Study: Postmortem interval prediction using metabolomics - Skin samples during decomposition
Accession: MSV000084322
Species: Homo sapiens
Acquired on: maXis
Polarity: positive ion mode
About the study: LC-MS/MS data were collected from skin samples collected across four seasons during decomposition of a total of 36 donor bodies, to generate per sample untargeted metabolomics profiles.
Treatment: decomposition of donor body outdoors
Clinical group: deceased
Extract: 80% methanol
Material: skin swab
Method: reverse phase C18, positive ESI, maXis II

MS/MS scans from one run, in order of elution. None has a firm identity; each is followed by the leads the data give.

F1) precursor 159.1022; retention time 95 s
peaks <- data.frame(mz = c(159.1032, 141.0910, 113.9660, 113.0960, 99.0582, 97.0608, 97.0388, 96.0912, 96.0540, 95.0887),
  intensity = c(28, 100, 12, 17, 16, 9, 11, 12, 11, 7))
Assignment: Likely formula C8H14O3 ([M+H]+, ion C8H15O3+). This scan alone may not settle the call. (p = 0.92).
Peak formulas, by exact mass: 159.1032 C8H15O3+ precursor; 141.0910 C8H13O2+ loss of H2O; 113.0960 C7H13O+ loss of CH2O2

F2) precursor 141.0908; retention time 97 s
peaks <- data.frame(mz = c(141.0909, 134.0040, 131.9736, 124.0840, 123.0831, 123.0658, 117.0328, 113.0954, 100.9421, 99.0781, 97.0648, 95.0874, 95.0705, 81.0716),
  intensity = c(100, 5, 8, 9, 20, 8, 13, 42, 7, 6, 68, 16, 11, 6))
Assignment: Composition C8H13O2+; not identified further. This scan alone may not settle the call. (p = 0.97).
Peak formulas, by exact mass: 141.0909 C8H13O2+ precursor; 113.0954 C7H13O+ loss of CO; 97.0648 C6H9O+ loss of C2H4O; 95.0874 C7H11+ loss of CH2O2; 81.0716 C6H9+ loss of C2H4O2

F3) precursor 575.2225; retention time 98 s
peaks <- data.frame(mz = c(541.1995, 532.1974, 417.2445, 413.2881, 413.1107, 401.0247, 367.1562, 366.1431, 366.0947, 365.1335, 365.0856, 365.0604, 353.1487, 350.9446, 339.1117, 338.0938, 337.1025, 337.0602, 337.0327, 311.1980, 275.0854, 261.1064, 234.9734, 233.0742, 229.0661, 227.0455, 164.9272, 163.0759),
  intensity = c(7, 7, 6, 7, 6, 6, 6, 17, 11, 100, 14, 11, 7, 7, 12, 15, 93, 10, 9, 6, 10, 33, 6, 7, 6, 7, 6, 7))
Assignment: Likely formula C31H36O9 ([M+Na]+, ion C31H36NaO9+). This scan alone may not settle the call. (p = 0.73).
Peak formulas, by exact mass: 367.1562 C22H23O5+; 365.1335 C20H22NaO5+; 365.0604 C18H14NaO7+; 353.1487 C23H22NaO2+; 337.1025 C18H18NaO5+; 227.0455 C15H8NaO+; 163.0759 C10H11O2+

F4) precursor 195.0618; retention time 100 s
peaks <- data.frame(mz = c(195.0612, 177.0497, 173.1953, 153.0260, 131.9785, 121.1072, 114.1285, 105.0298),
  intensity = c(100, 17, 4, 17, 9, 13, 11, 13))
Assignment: Best ion formula, uncertain: C8H12NaO4+. This scan alone may not settle the call.

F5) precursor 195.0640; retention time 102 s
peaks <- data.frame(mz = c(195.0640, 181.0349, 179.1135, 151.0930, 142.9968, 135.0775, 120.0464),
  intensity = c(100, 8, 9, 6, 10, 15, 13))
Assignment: Best ion formula, uncertain: C10H11O4+. This scan alone may not settle the call.

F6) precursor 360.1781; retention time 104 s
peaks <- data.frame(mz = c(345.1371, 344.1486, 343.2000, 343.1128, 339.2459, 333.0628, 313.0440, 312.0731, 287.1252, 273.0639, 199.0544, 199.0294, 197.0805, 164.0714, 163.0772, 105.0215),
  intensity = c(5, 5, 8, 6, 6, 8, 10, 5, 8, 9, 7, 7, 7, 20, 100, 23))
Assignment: Best ion formula, uncertain: C20H26NO5+. This scan alone may not settle the call. (p = 0.80).
Possible structures for C20H22O5 [M+NH4]+ (probability): Di(propylene glycol) dibenzoate, CC(COCC(C)OC(=O)c1ccccc1)OC(=O)c1ccccc1: 0.30; 2-(2-benzoyloxypropoxy)propyl benzoate, CC(COC(=O)c1ccccc1)OCC(C)OC(=O)c1ccccc1: 0.04; something else: 0.66
Peak formulas, by exact mass: 344.1486 C19H22NO5+ loss of CH4; 287.1252 C17H19O4+ loss of C3H7NO; 197.0805 C10H13O4+; 164.0714 C9H10NO2+; 163.0772 C10H11O2+

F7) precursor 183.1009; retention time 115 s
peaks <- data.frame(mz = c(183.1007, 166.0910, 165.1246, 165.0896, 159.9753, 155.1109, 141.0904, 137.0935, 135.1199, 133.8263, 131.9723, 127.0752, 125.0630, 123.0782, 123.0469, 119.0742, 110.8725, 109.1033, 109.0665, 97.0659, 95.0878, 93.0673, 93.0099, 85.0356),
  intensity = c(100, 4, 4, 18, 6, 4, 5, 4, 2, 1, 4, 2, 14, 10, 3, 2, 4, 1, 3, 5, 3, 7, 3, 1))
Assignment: Composition C10H15O3+; not identified further. This scan alone may not settle the call.

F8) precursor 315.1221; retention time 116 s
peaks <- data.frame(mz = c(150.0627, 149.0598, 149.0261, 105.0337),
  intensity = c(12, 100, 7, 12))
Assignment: [M+H]+ of C18H18O5, probably Diethylene glycol dibenzoate, O=C(OCCOCCOC(=O)c1ccccc1)c1ccccc1. This scan alone may not settle the call. (p = 0.87).
Possible structures for C18H18O5 [M+H]+ (probability): Diethylene glycol dibenzoate, O=C(OCCOCCOC(=O)c1ccccc1)c1ccccc1: 0.87; something else: 0.13
Peak formulas, by exact mass: 149.0598 C9H9O2+ (piece *CCOC(=O)c1ccccc1); 105.0337 C7H5O+ benzoyl

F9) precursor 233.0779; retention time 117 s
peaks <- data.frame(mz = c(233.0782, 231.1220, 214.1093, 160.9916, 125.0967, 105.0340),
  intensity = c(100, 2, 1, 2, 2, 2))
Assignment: Best ion formula, uncertain: C11H14NaO4+. Another ion of the same compound would help confirm this.

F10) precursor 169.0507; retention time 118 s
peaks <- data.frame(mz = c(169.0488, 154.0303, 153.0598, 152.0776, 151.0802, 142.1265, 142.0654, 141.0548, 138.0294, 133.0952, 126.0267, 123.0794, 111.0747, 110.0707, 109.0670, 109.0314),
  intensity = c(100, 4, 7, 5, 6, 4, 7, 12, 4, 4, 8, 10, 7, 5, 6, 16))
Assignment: Best ion formula, uncertain: C8H9O4+. This scan alone may not settle the call.

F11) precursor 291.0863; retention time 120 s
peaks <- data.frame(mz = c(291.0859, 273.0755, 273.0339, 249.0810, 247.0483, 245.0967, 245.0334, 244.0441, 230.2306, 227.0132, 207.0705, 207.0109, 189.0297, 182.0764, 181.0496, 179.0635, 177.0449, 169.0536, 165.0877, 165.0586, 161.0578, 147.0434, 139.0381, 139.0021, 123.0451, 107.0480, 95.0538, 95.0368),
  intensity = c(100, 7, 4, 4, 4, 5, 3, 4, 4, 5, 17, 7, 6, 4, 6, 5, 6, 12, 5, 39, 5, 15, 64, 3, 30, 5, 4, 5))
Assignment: Likely formula C15H14O6 ([M+H]+, ion C15H15O6+). This scan alone may not settle the call. (p = 0.77).
Possible structures for C15H14O6 [M+H]+ (probability): epicatechin, Oc1cc(O)c2c(c1)OC(c1ccc(O)c(O)c1)C(O)C2: 0.21; 3`,4,4`,5,7-Pentahydroxyflavan, Oc1cc(O)c2c(c1)OC(c1ccc(O)c(O)c1)CC2O: 0.04; O=C1C=CC(C2Oc3cc(O)cc(O)c3CC2O)CC1=O: 0.04; something else: 0.71
Peak formulas, by exact mass: 291.0859 C15H15O6+ precursor; 273.0755 C15H13O5+ loss of H2O; 181.0496 C9H9O4+; 147.0434 C9H7O2+; 139.0381 C7H7O3+; 123.0451 C7H7O2+; 107.0480 C7H7O+

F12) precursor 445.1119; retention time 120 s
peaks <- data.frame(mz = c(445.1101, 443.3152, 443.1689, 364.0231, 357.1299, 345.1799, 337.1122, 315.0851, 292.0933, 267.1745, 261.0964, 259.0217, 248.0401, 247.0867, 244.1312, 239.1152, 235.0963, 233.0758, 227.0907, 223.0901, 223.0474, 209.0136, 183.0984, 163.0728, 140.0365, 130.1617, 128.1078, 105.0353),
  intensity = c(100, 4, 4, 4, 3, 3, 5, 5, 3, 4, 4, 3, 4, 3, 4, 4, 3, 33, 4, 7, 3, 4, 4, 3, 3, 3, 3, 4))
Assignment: Best ion formula, uncertain: C20H22NaO10+. Another ion of the same compound would help confirm this.

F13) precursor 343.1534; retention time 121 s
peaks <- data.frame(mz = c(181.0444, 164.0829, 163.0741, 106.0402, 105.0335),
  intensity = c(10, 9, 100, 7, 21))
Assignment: Tentatively Di(propylene glycol) dibenzoate, CC(COCC(C)OC(=O)c1ccccc1)OC(=O)c1ccccc1 or a related isomer (C20H22O5, [M+H]+). This scan alone may not settle the call. (p = 0.70).
Possible structures for C20H22O5 [M+H]+ (probability): Di(propylene glycol) dibenzoate, CC(COCC(C)OC(=O)c1ccccc1)OC(=O)c1ccccc1: 0.35; 2-(2-benzoyloxypropoxy)propyl benzoate, CC(COC(=O)c1ccccc1)OCC(C)OC(=O)c1ccccc1: 0.03; something else: 0.62
Peak formulas, by exact mass: 163.0741 C10H11O2+; 105.0335 C7H5O+

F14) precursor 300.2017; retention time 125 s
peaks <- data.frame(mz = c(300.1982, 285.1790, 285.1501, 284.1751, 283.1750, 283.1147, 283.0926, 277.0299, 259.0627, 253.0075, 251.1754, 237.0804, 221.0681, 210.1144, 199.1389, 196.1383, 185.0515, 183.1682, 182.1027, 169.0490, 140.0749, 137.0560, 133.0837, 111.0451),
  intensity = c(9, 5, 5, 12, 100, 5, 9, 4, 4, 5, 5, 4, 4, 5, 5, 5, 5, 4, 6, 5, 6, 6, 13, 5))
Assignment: [M+NH4]+ of C12H26O7, probably Hexaethylene glycol, OCCOCCOCCOCCOCCOCCO. Likely class: Organooxygen compounds. This scan alone may not settle the call. (p = 0.87).
Possible structures for C12H26O7 [M+NH4]+ (probability): Hexaethylene glycol, OCCOCCOCCOCCOCCOCCO: 0.87; something else: 0.13
Peak formulas, by exact mass: 283.1750 C12H27O7+ loss of NH3; 182.1027 C6H16NO5+; 111.0451 C6H7O2+

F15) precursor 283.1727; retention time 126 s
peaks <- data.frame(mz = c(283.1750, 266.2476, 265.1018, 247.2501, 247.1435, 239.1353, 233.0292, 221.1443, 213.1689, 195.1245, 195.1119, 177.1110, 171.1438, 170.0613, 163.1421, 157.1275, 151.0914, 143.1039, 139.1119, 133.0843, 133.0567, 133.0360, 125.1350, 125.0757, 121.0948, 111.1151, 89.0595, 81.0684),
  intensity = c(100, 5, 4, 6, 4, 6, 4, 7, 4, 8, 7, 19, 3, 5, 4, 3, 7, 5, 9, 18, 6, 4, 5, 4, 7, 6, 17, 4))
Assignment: Best ion formula, uncertain: C12H27O7+. This scan alone may not settle the call.
